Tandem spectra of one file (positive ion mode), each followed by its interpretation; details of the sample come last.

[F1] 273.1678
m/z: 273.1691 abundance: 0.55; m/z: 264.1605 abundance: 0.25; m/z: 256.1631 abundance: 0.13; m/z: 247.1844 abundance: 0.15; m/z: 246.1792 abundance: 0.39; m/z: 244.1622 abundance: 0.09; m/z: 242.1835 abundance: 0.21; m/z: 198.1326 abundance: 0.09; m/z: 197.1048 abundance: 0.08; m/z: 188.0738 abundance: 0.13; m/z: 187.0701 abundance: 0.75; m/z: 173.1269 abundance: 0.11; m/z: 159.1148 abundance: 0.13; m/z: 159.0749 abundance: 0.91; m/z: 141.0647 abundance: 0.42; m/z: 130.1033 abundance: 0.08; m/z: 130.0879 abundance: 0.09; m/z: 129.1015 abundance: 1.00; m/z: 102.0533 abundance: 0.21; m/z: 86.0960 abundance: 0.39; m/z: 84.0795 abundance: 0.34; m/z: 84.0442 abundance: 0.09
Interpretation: Small ions: 86.0960 C5H12N+, 84.0795 C5H10N+, 84.0442 C4H6NO+. RT 217 s.

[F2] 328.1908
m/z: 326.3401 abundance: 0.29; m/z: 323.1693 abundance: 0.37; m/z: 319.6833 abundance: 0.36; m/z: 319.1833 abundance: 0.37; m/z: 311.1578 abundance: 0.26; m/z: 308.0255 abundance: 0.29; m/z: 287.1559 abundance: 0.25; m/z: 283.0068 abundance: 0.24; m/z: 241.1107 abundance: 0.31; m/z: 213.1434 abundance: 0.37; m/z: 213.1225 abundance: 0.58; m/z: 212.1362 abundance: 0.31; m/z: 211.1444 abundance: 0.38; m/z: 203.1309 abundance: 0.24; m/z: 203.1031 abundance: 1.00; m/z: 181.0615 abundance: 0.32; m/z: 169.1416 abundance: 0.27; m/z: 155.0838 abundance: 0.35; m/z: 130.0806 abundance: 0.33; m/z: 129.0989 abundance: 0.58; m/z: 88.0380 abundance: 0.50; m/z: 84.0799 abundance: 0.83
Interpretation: Small ions: 155.0838 C12H11+, 88.0380 C3H6NO2+, 84.0799 C5H10N+. RT 210 s.

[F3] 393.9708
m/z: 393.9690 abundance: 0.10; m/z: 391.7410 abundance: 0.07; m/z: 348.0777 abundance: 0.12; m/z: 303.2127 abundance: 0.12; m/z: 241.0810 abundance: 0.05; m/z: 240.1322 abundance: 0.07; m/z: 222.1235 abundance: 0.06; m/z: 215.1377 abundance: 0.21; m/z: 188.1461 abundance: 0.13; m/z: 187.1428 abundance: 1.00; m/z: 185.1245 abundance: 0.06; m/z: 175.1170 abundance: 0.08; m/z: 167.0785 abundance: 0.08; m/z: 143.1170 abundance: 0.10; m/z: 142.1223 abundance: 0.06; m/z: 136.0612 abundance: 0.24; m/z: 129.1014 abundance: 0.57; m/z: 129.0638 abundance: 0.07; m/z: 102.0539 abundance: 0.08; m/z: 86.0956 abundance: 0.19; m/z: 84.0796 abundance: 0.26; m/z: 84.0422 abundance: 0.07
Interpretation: Small ions: 142.1223 C8H16NO+, 102.0539 C4H8NO2+, 86.0956 C5H12N+, 84.0796 C5H10N+. RT 214 s.

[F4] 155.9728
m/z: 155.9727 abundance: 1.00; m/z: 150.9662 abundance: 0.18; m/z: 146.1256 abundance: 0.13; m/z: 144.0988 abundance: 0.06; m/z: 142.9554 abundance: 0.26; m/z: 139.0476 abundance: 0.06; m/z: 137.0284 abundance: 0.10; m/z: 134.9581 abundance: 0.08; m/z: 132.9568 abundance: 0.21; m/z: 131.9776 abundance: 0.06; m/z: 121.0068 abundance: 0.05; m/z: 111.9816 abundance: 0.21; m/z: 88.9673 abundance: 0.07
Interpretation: Reads as inorganic or metal-containing ion. Confidence 0.80. RT 211 s.

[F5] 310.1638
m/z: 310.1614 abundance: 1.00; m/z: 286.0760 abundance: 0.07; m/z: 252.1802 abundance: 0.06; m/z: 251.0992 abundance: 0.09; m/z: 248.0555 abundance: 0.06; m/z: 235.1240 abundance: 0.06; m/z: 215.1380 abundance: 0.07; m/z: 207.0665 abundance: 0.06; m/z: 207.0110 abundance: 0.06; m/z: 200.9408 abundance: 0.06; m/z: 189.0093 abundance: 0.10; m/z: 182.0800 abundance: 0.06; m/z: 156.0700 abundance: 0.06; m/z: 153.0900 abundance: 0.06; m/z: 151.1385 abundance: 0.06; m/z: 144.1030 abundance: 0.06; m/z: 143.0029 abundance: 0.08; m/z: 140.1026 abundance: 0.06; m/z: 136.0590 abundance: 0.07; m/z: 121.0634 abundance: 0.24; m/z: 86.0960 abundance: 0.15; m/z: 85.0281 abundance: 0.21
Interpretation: Best ion formula, uncertain: C16H24NO5+. A better scan would help confirm this. RT 220 s.

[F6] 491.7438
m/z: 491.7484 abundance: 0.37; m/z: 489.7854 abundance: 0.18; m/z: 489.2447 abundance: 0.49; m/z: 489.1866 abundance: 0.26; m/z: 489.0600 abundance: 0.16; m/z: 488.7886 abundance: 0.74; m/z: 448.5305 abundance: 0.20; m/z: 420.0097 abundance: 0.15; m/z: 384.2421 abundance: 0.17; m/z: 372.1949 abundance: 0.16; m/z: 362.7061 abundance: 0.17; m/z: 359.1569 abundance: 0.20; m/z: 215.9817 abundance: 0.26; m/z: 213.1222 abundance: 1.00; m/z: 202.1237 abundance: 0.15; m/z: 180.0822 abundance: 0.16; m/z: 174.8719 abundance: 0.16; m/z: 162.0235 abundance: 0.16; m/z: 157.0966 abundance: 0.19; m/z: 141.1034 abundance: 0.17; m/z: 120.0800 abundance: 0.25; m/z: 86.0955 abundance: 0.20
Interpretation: Small ions: 120.0800 C8H10N+, 86.0955 C5H12N+. RT 216 s.

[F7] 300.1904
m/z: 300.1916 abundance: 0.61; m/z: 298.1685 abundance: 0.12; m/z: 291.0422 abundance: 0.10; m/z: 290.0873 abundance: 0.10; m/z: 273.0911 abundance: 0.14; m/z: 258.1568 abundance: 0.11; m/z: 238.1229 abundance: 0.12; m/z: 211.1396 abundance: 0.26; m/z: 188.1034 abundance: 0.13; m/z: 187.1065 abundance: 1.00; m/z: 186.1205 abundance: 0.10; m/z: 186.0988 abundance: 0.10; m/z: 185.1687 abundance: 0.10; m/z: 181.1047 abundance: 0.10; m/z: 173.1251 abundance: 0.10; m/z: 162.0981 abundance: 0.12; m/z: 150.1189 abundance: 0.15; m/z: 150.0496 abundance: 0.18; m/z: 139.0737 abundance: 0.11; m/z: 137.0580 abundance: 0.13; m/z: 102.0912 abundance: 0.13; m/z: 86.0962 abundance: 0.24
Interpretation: C14H26N3O4+; most likely C14H25N3O4 as [M+H]+. No structure assigned. Confidence 0.79. RT 200 s.
Annotated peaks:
- 86.0962 = C5H12N+
- 102.0912 = C5H12NO+
- 137.0580 = C8H9O2+
- 139.0737 = C8H11O2+
- 150.0496 = C3H8N3O4+
- 187.1065 = C8H15N2O3+
- 300.1916 = precursor
Chance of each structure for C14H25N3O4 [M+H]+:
- Ile-Pro-Ala, CCC(C)C(N)C(=O)N1CCCC1C(=O)NC(C)C(=O)O 39%
- Leu-Pro-Ala, CC(C)CC(N)C(=O)N1CCCC1C(=O)NC(C)C(=O)O 19%
- not listed 42%

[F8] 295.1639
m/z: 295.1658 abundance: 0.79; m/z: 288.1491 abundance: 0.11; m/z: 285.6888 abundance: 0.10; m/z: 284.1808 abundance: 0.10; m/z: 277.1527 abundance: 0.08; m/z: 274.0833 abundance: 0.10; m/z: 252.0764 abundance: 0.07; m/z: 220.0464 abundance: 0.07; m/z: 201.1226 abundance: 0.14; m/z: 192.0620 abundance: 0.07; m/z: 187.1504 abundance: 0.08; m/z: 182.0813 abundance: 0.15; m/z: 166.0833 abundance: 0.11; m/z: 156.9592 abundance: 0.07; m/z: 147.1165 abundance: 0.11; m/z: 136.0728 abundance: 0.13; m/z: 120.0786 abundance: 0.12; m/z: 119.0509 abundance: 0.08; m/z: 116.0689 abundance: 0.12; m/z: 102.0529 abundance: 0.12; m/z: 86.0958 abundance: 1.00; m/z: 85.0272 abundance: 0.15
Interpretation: Ranked ion formulas (unconfirmed): C15H23N2O4+, score 0.61. The first would be C15H22N2O4 as [M+H]+. Assuming C15H23N2O4+: assigned ions: 277.1527 C15H21N2O3+, 201.1226 C9H17N2O3+, 147.1165 C11H15+, 116.0689 C5H10NO2+, 86.0958 C5H12N+, 85.0272 C4H5O2+. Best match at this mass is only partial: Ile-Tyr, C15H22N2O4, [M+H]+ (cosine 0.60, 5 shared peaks). RT 200 s.

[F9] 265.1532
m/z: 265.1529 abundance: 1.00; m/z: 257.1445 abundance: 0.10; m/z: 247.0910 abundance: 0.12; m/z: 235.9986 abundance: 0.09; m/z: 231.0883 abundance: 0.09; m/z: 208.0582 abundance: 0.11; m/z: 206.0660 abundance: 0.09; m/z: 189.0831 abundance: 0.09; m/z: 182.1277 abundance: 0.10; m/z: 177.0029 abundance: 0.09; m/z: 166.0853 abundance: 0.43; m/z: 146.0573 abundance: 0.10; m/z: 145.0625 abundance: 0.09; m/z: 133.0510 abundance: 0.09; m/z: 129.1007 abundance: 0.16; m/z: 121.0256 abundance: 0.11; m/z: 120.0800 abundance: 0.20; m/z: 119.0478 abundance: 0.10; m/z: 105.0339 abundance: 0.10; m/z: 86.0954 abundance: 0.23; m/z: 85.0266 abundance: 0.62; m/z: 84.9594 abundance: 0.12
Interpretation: Best ion formula, uncertain: C14H21N2O3+. A better scan would help confirm this. RT 217 s.

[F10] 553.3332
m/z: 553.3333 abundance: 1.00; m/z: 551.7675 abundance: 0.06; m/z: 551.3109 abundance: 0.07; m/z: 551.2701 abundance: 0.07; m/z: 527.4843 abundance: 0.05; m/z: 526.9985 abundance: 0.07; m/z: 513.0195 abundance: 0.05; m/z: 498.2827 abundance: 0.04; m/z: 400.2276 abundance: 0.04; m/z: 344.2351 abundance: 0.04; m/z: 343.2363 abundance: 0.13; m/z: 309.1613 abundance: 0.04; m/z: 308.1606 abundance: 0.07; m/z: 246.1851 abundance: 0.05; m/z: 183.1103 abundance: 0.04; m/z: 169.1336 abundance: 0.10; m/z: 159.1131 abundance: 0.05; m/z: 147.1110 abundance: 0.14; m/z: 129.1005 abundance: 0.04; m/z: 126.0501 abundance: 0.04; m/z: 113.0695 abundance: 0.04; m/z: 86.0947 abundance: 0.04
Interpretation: Small ions: 147.1110 C6H15N2O2+, 113.0695 C5H9N2O+. RT 223 s.

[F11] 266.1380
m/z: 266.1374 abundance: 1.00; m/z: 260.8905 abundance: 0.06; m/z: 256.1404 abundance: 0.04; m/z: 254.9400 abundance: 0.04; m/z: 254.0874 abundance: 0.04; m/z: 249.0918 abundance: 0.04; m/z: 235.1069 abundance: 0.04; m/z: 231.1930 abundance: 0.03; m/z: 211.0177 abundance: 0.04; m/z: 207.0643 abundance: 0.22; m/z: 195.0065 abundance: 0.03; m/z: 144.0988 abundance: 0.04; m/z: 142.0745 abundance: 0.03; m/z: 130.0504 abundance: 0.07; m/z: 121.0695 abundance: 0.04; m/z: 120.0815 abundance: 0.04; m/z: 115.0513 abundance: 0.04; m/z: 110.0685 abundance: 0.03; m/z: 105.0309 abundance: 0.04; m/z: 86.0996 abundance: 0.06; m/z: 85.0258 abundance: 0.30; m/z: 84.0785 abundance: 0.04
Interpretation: Best ion formula, uncertain: C14H20NO4+. RT 220 s.

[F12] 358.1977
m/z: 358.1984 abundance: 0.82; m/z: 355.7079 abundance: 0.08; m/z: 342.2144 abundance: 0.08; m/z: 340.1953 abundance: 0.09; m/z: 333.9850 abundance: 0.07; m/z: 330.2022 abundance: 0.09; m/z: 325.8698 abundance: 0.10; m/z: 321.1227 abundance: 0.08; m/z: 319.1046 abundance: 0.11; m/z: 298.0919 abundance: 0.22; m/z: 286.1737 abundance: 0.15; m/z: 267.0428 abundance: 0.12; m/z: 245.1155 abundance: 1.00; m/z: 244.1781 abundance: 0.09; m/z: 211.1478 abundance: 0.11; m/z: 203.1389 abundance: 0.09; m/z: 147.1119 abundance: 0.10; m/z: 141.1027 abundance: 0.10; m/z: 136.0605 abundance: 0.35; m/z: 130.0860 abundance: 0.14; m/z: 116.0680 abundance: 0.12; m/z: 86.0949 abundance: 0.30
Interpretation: Small ions: 147.1119 C6H15N2O2+, 130.0860 C6H12NO2+, 86.0949 C5H12N+. RT 203 s.

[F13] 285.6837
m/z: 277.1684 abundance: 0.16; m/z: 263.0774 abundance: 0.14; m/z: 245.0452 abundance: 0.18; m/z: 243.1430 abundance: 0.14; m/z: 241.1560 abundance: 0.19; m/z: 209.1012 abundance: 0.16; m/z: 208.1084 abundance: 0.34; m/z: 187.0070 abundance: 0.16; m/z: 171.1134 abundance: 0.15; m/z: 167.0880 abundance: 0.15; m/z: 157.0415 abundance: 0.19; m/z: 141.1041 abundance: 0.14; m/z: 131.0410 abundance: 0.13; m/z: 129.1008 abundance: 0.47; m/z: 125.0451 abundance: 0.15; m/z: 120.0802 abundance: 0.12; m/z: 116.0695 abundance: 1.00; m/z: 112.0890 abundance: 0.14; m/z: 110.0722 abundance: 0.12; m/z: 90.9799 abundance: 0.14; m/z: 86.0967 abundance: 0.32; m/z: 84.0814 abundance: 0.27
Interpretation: No confident match or formula. RT 215 s.

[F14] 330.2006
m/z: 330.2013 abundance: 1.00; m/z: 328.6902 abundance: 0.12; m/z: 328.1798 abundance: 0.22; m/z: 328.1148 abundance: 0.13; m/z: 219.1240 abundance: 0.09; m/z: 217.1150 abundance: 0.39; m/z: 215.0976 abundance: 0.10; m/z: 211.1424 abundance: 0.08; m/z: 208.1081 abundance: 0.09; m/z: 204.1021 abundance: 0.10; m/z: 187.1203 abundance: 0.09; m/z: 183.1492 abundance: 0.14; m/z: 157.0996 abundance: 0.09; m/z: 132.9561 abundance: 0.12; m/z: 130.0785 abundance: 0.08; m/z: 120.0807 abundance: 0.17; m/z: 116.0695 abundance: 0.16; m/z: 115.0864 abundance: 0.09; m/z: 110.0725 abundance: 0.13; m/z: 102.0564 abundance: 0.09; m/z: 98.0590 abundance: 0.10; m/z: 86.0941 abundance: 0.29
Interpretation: Best ion formula, uncertain: C15H28N3O5+. A better scan would help confirm this. RT 205 s.

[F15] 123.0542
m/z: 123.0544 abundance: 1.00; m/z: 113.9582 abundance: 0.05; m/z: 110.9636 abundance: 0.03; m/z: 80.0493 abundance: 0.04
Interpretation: Best ion formula, uncertain: C6H7N2O+. A better scan would help confirm this. RT 211 s.

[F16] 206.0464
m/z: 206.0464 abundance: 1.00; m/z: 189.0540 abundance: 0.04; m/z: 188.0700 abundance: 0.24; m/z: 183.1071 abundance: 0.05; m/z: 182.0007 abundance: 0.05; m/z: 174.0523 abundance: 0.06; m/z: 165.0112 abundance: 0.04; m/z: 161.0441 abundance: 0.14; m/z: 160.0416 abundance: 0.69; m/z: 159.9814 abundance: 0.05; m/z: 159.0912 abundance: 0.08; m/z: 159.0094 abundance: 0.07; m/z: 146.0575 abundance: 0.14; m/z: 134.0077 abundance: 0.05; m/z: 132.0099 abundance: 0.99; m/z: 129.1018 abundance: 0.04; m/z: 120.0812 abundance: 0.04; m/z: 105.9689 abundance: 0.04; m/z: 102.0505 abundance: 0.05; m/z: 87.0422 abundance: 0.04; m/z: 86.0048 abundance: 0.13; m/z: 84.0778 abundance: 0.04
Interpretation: C7H12NO4S+; most likely C7H11NO4S as [M+H]+. No structure assigned. Confidence 0.90. RT 207 s.
Annotated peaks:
- 86.0048 = C3H4NS+
- 132.0099 = C4H6NO2S+
- 159.0094 = C6H7O3S+
- 160.0416 = C6H10NO2S+
- 206.0464 = precursor
Chance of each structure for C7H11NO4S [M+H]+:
- 2-ethoxycarbonyl-1,3-thiazolidine-4-carboxylic acid, CCOC(=O)C1NC(C(=O)O)CS1 18%
- CC(C(=O)O)C1NC(C(=O)O)CS1 (in silico) 9%
- not listed 73%

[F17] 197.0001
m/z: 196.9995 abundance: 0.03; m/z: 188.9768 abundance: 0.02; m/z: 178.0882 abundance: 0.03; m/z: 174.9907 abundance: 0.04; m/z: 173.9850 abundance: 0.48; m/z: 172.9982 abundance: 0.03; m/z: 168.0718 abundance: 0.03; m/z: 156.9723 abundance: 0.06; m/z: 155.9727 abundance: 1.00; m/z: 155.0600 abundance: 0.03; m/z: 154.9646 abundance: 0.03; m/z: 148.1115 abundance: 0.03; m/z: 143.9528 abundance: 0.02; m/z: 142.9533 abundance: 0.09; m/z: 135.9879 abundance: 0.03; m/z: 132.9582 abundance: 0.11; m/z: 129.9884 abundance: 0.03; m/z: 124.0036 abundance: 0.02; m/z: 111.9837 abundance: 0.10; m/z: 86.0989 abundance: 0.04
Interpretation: Reads as inorganic or metal-containing ion. Confidence 0.80. RT 201 s.

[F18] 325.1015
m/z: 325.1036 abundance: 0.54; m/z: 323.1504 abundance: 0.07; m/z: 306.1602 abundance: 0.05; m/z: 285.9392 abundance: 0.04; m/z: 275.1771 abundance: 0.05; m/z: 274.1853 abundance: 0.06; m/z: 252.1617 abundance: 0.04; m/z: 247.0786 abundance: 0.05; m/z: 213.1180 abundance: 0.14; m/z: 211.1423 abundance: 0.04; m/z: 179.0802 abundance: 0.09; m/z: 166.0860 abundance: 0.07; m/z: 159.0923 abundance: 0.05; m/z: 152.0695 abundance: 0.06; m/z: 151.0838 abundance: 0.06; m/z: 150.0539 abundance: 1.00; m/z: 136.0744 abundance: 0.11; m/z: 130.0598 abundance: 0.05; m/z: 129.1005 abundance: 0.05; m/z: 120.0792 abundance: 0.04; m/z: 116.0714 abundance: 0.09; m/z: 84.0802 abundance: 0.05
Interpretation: Small ions: 166.0860 C9H12NO2+, 84.0802 C5H10N+. Ranked ion formulas (unconfirmed): C14H17N2O7+, score 0.18. RT 201 s.

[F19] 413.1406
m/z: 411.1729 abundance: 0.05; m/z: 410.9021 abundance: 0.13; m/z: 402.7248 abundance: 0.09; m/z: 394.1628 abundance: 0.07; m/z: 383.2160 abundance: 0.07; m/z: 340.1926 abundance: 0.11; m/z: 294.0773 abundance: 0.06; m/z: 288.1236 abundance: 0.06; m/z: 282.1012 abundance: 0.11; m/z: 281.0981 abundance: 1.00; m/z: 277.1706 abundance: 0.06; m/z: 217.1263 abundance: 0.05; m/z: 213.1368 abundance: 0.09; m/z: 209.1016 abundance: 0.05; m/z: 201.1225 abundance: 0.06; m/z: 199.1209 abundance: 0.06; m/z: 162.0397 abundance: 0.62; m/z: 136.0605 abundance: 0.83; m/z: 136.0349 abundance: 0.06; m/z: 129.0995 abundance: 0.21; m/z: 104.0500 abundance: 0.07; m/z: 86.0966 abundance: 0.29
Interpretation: Likely N6-Threonylcarbamoyladenosine, CC(O)C(NC(=O)Nc1ncnc2c1ncn2C1OC(CO)C(O)C1O)C(=O)O or a close isomer (C15H20N6O8, [M+H]+). Likely class: Purine nucleosides. Confidence 0.86. RT 215 s.
Annotated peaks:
- 86.0966 = C5H12N+
- 162.0397 = C6H4N5O+
- 199.1209 = C13H15N2+
- 201.1225 = C9H17N2O3+
- 281.0981 = C10H13N6O4+
Chance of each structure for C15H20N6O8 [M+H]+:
- N6-Threonylcarbamoyladenosine, CC(O)C(NC(=O)Nc1ncnc2c1ncn2C1OC(CO)C(O)C1O)C(=O)O 50%
- CC(O)C(NC(=O)N(c1ncnc2nc[nH]c12)C1OC(CO)C(O)C1O)C(=O)O 5%
- CC(O)C(NC(=O)Nc1ncnc2nc[nH]c12)C(=O)OC1OC(CO)C(O)C1O 3%
- not listed 42%

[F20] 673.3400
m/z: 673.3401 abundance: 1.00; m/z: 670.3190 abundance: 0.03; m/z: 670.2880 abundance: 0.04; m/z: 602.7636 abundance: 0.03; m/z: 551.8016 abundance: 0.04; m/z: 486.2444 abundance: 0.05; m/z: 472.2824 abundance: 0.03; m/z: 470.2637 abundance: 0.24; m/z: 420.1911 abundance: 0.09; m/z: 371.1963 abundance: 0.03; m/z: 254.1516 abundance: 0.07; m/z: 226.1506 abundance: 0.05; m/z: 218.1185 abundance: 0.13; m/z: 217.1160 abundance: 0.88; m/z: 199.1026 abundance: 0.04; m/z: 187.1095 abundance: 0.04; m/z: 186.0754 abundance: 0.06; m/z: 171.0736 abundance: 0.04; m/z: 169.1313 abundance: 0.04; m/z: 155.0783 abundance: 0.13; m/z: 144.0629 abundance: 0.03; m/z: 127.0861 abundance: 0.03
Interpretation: C29H49N6O12+; most likely C29H48N6O12 as [M+H]+. No structure assigned. Confidence 0.85. RT 212 s.
Annotated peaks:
- 155.0783 = C5H9N5O+•
- 199.1026 = C4H15N4O5+
- 217.1160 = C9H17N2O4+
- 226.1506 = C6H20N5O4+
- 254.1516 = C17H20NO+
- 420.1911 = C12H30N5O11+
- 470.2637 = C26H36N3O5+
- 673.3401 = precursor
Chance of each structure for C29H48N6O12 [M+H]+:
- CC(=O)NC1C(OC(C)C(NC(=O)C2CCCN2C(=O)C(NC(=O)C2CCCN2C(=O)CN)C(C)C)C(=O)O)OC(CO)C(O)C1O (in silico) 15%
- not listed 85%

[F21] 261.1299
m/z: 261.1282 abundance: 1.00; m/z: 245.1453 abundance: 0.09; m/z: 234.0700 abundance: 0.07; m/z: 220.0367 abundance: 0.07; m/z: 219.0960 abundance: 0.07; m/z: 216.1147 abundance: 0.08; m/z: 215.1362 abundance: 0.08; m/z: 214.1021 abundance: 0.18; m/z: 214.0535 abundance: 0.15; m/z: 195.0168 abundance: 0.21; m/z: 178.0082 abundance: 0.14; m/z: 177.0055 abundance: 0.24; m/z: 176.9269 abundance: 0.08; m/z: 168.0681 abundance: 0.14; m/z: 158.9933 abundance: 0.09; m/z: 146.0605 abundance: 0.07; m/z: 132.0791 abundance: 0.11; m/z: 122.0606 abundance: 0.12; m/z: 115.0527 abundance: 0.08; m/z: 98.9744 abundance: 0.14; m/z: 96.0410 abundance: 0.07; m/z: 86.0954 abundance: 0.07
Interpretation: Small ions: 132.0791 C9H10N+, 115.0527 C9H7+, 86.0954 C5H12N+. RT 207 s.

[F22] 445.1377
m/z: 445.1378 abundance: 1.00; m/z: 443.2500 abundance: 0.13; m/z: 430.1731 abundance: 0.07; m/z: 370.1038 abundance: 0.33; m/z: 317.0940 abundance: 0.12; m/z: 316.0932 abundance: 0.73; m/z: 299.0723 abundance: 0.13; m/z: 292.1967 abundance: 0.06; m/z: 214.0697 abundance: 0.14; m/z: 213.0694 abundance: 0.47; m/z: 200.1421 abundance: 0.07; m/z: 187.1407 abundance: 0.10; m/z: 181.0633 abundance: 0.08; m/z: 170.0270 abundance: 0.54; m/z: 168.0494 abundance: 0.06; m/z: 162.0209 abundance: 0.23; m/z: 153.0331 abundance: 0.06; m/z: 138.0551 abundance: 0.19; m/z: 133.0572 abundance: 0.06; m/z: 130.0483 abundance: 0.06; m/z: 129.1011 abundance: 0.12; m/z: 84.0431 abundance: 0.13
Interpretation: Best ion formula, uncertain: C17H25N4O8S+. Likely class: Carboxylic acids and derivatives. Confidence 0.55. RT 207 s.
Annotated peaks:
- 84.0431 = C4H6NO+
- 129.1011 = C6H13N2O+
- 130.0483 = C5H8NO3+
- 162.0209 = C5H8NO3S+
- 168.0494 = C4H10NO6+
- 200.1421 = C14H18N+
- 214.0697 = C9H12NO5+
- 299.0723 = C11H13N3O7+•
- 316.0932 = C12H18N3O5S+
- 370.1038 = C15H20N3O6S+
- 445.1378 = precursor
Chance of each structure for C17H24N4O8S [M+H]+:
- NC(CCC(=O)NC(CSCCCN1C(=O)C=CC1=O)C(=O)NCC(=O)O)C(=O)O (in silico) 9%
- C=CCN1C(=O)CC(SCC(NC(=O)CCC(N)C(=O)O)C(=O)NCC(=O)O)C1=O (in silico) 3%
- not listed 88%

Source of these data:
Source: Mus musculus
Acquired on: maXis
This injection: health: autism spectrum disorder model
Title: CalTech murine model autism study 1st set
